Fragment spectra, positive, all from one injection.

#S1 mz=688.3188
strong (>30%): 85.0290 [C4H5O2+] 97.0288 [C5H5O2+] 127.0391 [C6H7O3+] 141.0182 [C6H5O4+] 145.0496 [C6H9O4+]
medium (5-30%): 159.0287 [C6H7O5+] 163.0600 [C6H11O5+] 241.1949 [C18H25+] 269.1894 287.2007 [C19H27O2+] 315.1955 [C20H27O3+] 321.0816 [C12H17O10+] 333.2062 [C20H29O4+] 356.1183 [C12H22NO11+]
Interpretation: C32H50NO15+; most likely C32H46O15 as [M+NH4]+. No structure assigned. (p = 0.79). Eluted at 185 s.

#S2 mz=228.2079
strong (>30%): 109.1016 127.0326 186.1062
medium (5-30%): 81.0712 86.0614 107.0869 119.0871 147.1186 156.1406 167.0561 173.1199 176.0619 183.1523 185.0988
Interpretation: Best ion formula, uncertain: C12H26N3O+. A better scan would help confirm this. Much of the strong signal is not assigned to this ion. Eluted at 173 s.

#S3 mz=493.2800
strong (>30%): 315.2318 [C21H31O2+] 493.2815 [precursor]
medium (5-30%): 98.0978 119.0508 120.0589 130.0653 [C9H8N+] 155.1179 [C8H15N2O+] 177.0575 [C13H7N+•] 214.1949 229.2060 251.0708 [C16H11O3+] 265.0905 364.1956 [C26H24N2+•] 450.2470
Interpretation: Tentatively O=C1C2c3cc(ccc3OC2c2ccc(O)cc2)C2CC(O)=NCCCN1CCCCNCCCN2 or a related isomer (C28H36N4O4, [M+H]+). A better scan would help confirm this. (p = 0.50). Eluted at 183 s.
Possible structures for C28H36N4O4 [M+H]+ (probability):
  O=C1C2c3cc(ccc3OC2c2ccc(O)cc2)C2CC(O)=NCCCN1CCCCNCCCN2 (0.28)
  O=C1CC2NCCCNCCCCN(CCCN1)C(=O)C=Cc1ccc(O)c(c1)Oc1ccc2cc1 (0.08)
  O=C1CC2NCCCNCCCCN(CCCN1)C(=O)C1c3c(cccc32)OC1c1ccc(O)cc1 (0.04)
  none of these (0.60)

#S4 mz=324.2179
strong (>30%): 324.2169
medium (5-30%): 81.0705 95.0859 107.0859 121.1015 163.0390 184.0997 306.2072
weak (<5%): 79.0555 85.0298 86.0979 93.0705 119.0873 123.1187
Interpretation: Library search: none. Formula candidates: C18H30NO4+ (score 0.78, explains 51%). The first would be C18H29NO4 as [M+H]+. If C18H30NO4+: fragment formulas: 306.2072 C18H28NO3+, 163.0390 C9H7O3+, 107.0859 C8H11+, 95.0859 C7H11+, 93.0705 C7H9+, 81.0705 C6H9+. Mass differences fit H2O to 306.2072. Eluted at 164 s.

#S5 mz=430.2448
strong (>30%): 216.1231 [C10H18NO4+]
medium (5-30%): 81.0705 [C6H9+] 84.0813 [C5H10N+ tetrahydropyridinium (piperidine type)] 102.0919 [C5H12NO+] 115.0393 [C5H7O3+ (*C(=O)CCC(=O)OC)] 123.1170 159.0652 [C7H11O4+ (*CCOC(=O)CCC(=O)OC)] 176.0919 [C7H14NO4+] 217.1260 430.2435 [precursor]
weak (<5%): 99.0456 124.1217 163.0414 242.1422
Interpretation: Likely COC(=O)CCC(=O)OCCN1C(C)(C)CC(OC(=O)CCC(=O)OC)CC1(C)C (C21H35NO8, [M+H]+). Likely class: Carboxylic acids and derivatives. (p = 0.78). Eluted at 157 s.
Possible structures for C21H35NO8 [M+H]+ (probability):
  COC(=O)CCC(=O)OCCN1C(C)(C)CC(OC(=O)CCC(=O)OC)CC1(C)C (0.78)
  none of these (0.22)

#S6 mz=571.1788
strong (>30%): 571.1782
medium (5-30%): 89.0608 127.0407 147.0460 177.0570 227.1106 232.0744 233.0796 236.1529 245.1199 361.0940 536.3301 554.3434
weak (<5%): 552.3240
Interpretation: Best ion formula, uncertain: C24H31N2O14+. A better scan would help confirm this. Eluted at 176 s.

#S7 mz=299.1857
strong (>30%): 81.0705 [C6H9+] 95.0860 [C7H11+] 99.0809 [C6H11O+]
medium (5-30%): 93.0705 [C7H9+] 105.0704 [C8H9+] 113.0965 [C7H13O+] 117.0714 123.1170 133.0650 [C9H9O+] 159.1191 199.1484 [C15H19+] 202.1075 221.0808 245.1532 [C16H21O2+ (3 H2O lost)]
Interpretation: Best ion formula, uncertain: C16H27O5+. (p = 0.81). Eluted at 154 s.

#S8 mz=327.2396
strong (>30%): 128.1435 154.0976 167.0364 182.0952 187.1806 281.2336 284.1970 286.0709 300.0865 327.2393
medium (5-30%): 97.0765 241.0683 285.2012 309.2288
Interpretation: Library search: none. No confident formula. Mass differences fit H2O to 309.2288, CH2O2 to 281.2336. Fragments with one fitting formula: 154.0976 C7H12N3O+, 128.1435 C8H18N+, 97.0765 C5H9N2+. Eluted at 176 s.

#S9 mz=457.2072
strong (>30%): 133.1013 [C10H13+] 135.1169 [C10H15+] 137.0961 [C9H13O+] 191.1431 [C13H19O+]
medium (5-30%): 107.0870 109.1016 [C8H13+] 119.0873 134.1065 149.1326 [C11H17+] 173.1351 175.1484 [C13H19+] 193.1589 [C13H21O+] 211.1691 [C13H23O2+] 232.0704
Interpretation: Best ion formula, uncertain: C22H33O10+. (p = 0.66). Eluted at 183 s.
Possible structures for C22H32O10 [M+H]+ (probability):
  CC1=CC(=O)CC(C)(C)C1C=CC(C)OC1OC(COC(=O)CC(=O)O)C(O)C(O)C1O (in silico) (0.18)
  none of these (0.82)

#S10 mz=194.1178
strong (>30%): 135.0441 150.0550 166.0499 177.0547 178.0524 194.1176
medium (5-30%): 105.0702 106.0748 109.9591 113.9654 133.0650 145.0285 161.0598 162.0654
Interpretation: Best ion formula, uncertain: C11H16NO2+. Eluted at 180 s.

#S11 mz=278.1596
strong (>30%): 155.0703 173.0809 [C8H13O4+] 261.1331 [C12H21O6+ (NH3 lost)]
medium (5-30%): 87.0455 111.0444 [C6H7O2+] 156.0738 172.0968 [C8H14NO3+] 217.1105 261.1084 262.1366
weak (<5%): 89.0612 123.1172 174.0844 202.1072 [C9H16NO4+ (C3H8O2 lost)]
Interpretation: Tentatively 1,4,7,10-tetraoxacyclohexadecane-11,16-dione, O=C1CCCCC(=O)OCCOCCOCCO1 (C12H20O6, [M+NH4]+). (p = 0.60). Eluted at 157 s.
Possible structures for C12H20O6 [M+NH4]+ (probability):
  1,4,7,10-tetraoxacyclohexadecane-11,16-dione, O=C1CCCCC(=O)OCCOCCOCCO1 (0.60)
  none of these (0.40)

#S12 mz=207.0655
strong (>30%): 91.0548 [C7H7+ benzyl/tropylium] 119.0495 [C8H7O+ (C3H4O3 lost)] 147.0440 [C9H7O2+ coumaroyl acylium] 175.0390 [C10H7O3+ (CH4O lost)] 207.0654 [precursor]
medium (5-30%): 84.9602 121.0651 [C8H9O+ (C3H2O3 lost)] 143.9987 148.0496 149.0600 [C9H9O2+ (C2H2O2 lost)] 166.0523 176.0424 177.0545 [C10H9O3+ feruloyl acylium] 189.0936
Interpretation: Likely Sinapic acid, COc1cc(C=CC(=O)O)cc(OC)c1O (C11H12O5, [M+H-H2O]+). Likely class: Cinnamic acids and derivatives. (p = 0.80). Eluted at 174 s.
Possible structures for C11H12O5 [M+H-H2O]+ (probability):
  Sinapic acid, COc1cc(C=CC(=O)O)cc(OC)c1O (0.80)
  none of these (0.20)

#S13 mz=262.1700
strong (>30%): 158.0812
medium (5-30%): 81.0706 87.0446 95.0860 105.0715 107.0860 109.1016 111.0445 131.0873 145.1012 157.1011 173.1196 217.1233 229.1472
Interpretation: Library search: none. No confident formula. Fragments with one fitting formula: 109.1016 C8H13+, 95.0860 C7H11+, 81.0706 C6H9+. Eluted at 166 s.

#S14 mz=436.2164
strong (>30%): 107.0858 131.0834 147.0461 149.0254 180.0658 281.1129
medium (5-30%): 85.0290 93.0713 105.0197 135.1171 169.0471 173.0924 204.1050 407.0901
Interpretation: Best ion formula, uncertain: C19H34NO10+. A better scan would help confirm this. Eluted at 168 s.

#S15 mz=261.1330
strong (>30%): 155.0703 [C8H11O3+] 173.0809 [C8H13O4+ (C4H8O2 lost)] 261.1330 [precursor]
medium (5-30%): 83.0498 [C5H7O+] 86.0970 89.0603 [C4H9O2+] 101.0601 [C5H9O2+] 111.0444 [C6H7O2+] 127.0755 [C7H11O2+] 129.0548 [C6H9O3+] 156.0737 158.0812 217.1065
weak (<5%): 113.0600 [C6H9O2+]
Interpretation: Tentatively 1,4,7,10-tetraoxacyclohexadecane-11,16-dione, O=C1CCCCC(=O)OCCOCCOCCO1 (C12H20O6, [M+H]+). (p = 0.52). Eluted at 158 s.
Possible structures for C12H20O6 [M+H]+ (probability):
  1,4,7,10-tetraoxacyclohexadecane-11,16-dione, O=C1CCCCC(=O)OCCOCCOCCO1 (0.52)
  none of these (0.48)

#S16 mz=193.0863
strong (>30%): 105.0703 [C8H9+ (C3H4O3 lost)] 133.0649 [C9H9O+ (C2H4O2 lost)] 135.0441 [C8H7O2+ (C3H6O lost)] 161.0597 [C10H9O2+ (CH4O lost)] 166.0499
medium (5-30%): 115.0558 134.0699 145.0285 [C9H5O2+ (C2H8O lost)] 162.0631 177.0546 [C10H9O3+ (CH4 lost)] 193.0887
weak (<5%): 95.0498 [C6H7O+ (C5H6O2 lost)] 106.0748 107.9615
Interpretation: Likely Sinapyl alcohol, COc1cc(C=CCO)cc(OC)c1O or a close isomer (C11H14O4, [M+H-H2O]+). Likely class: Phenols. (p = 0.74). Eluted at 169 s.
Possible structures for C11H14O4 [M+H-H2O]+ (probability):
  Sinapyl alcohol, COc1cc(C=CCO)cc(OC)c1O (0.18)
  none of these (0.82)

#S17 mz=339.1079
strong (>30%): 177.0546 [C10H9O3+]
medium (5-30%): 81.0341 [C5H5O+] 85.0290 [C4H5O2+] 145.0284 [C9H5O2+] 178.0580 321.0983 [C16H17O7+ (H2O lost)]
weak (<5%): 81.0712 97.0297 109.0300 127.0406 137.0614 147.0457 202.1102 207.0678
Interpretation: Best ion formula, uncertain: C16H19O8+. May be an in-source fragment. (p = 0.88). Eluted at 169 s.

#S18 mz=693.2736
strong (>30%): 185.0421 [C6H10NaO5+] 361.0745 [C12H18NaO11+] 517.2401 [C26H38NaO9+] 518.2428 693.2720 [precursor]
medium (5-30%): 186.0483 199.0248 [C8H7O6+] 362.0808
weak (<5%): 86.0977 147.0452 177.0553 207.0681 496.1237 639.8909
Interpretation: Best ion formula, uncertain: C32H46NaO15+. (p = 0.72). Eluted at 186 s.

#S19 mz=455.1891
strong (>30%): 133.1013 [C10H13+] 137.0962 [C9H13O+] 191.1430 [C13H19O+] 455.1888 [precursor]
medium (5-30%): 107.0858 [C8H11+] 121.1030 135.0822 149.1324 [C11H17+] 151.1137 209.1570
weak (<5%): 81.0713 87.0455 109.0663 173.1352
Interpretation: Tentatively 1,4,7,14,17,20-hexaoxacyclohexacosane-8,13,21,26-tetrone, O=C1CCCCC(=O)OCCOCCOC(=O)CCCCC(=O)OCCOCCO1 (C20H32O10, [M+Na]+). Likely class: Carboxylic acids and derivatives. This ion alone may not settle the call. (p = 0.60). Eluted at 177 s.

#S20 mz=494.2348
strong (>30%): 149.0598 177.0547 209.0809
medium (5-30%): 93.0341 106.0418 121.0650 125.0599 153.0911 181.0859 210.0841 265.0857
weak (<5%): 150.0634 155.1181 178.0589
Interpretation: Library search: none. No confident formula. Fragments with one fitting formula: 125.0599 C7H9O2+, 121.0650 C8H9O+, 93.0341 C6H5O+. Eluted at 163 s.

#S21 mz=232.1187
strong (>30%): 87.0446 [C4H7O2+] 172.0969 [C8H14NO3+ (C2H4O2 lost)]
medium (5-30%): 86.0607 [C4H8NO+] 131.0874 155.0705 [C8H11O3+ (C2H7NO2 lost)] 158.0834 173.0833 173.1014 187.1480 217.1070
weak (<5%): 88.0489 101.0613 130.0880 145.1033
Interpretation: C10H18NO5+; most likely C10H17NO5 as [M+H]+. No structure assigned. A better scan would help confirm this. (p = 0.77). Eluted at 162 s.
Possible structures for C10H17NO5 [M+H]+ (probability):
  2-[acetyl(2-acetyloxyethyl)amino]ethyl acetate, CC(=O)OCCN(CCOC(C)=O)C(C)=O (0.37)
  none of these (0.63)

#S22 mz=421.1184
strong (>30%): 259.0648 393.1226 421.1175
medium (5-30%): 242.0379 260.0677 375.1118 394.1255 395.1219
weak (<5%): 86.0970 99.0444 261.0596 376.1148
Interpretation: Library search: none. Formula candidates: C18H21N4O6S+ (score 0.16, explains 83%). Eluted at 179 s.

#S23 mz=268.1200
strong (>30%): 87.0446 [C4H7O2+] 101.0602 [C5H9O2+] 172.0969 [C8H14NO3+ (C5H4O2 lost)] 186.1126 [C9H16NO3+ (C4H2O2 lost)] 268.1209 [precursor]
medium (5-30%): 81.0715 95.0869 123.1184 133.1031 173.1000 187.1146 202.1102 205.1257 251.1322
Interpretation: Best ion formula, uncertain: C13H18NO5+. (p = 0.65). Eluted at 160 s.

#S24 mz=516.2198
strong (>30%): 232.0705 [C11H13NaO4+•] 516.2192 [precursor]
medium (5-30%): 147.0441 [C9H7O2+] 175.0420 177.0569 [C13H7N+•] 207.0683 [C14H9NO+•] 233.0794 [C11H14NaO4+] 247.0940 [C12H16NaO4+] 262.1079 [C14H16NO4+] 276.1257 306.1306 [C14H21NNaO5+]
weak (<5%): 86.0976 [C5H12N+] 127.0403 217.0494 [C12H9O4+]
Interpretation: Likely COc1cc(C(NCCO)C(CO)Oc2c(OC)cc(C=CCO)cc2OC)cc(OC)c1OC (C25H35NO9, [M+Na]+). (p = 0.71). Eluted at 168 s.
Possible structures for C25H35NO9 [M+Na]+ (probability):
  COc1cc(C(NCCO)C(CO)Oc2c(OC)cc(C=CCO)cc2OC)cc(OC)c1OC (0.71)
  none of these (0.29)

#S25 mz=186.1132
strong (>30%): 101.0602 [C5H9O2+ (C4H7NO lost)] 142.1591
medium (5-30%): 86.0614 87.0447 [C4H7O2+ (C5H9NO lost)] 88.0221 102.0647 105.9361 123.9455 128.9524 146.9614 163.1147 163.9403 181.9508 186.1128 [precursor]
Interpretation: Best ion formula, uncertain: C9H16NO3+. (p = 0.78). Eluted at 181 s.

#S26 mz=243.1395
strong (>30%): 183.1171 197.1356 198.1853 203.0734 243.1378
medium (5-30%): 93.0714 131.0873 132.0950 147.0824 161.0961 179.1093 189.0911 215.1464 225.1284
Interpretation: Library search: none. No confident formula. Mass differences fit H2O to 225.1284, CH2O2 to 197.1356. Eluted at 170 s.

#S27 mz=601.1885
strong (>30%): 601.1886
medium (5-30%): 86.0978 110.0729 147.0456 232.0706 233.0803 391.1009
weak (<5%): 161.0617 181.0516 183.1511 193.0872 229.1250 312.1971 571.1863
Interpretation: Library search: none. No confident formula. Eluted at 174 s.

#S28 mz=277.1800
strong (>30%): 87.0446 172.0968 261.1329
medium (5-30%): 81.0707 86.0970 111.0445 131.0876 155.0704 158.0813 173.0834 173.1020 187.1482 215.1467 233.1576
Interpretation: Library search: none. No confident formula. Fragments with one fitting formula: 155.0704 C8H11O3+, 111.0445 C6H7O2+, 87.0446 C4H7O2+, 86.0970 C5H12N+, 81.0707 C6H9+. Eluted at 160 s.

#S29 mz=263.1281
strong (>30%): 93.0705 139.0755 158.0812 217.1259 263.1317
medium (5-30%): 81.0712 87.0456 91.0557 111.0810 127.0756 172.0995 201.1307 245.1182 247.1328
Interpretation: Composition C15H19O4+; not identified further. A better scan would help confirm this. Eluted at 177 s.

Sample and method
Source: Zea mays
MS platform: Q-Exactive
Health: healthy
Method: Q-Exactive LC-MS/MS
Data set: 3D-Maize I
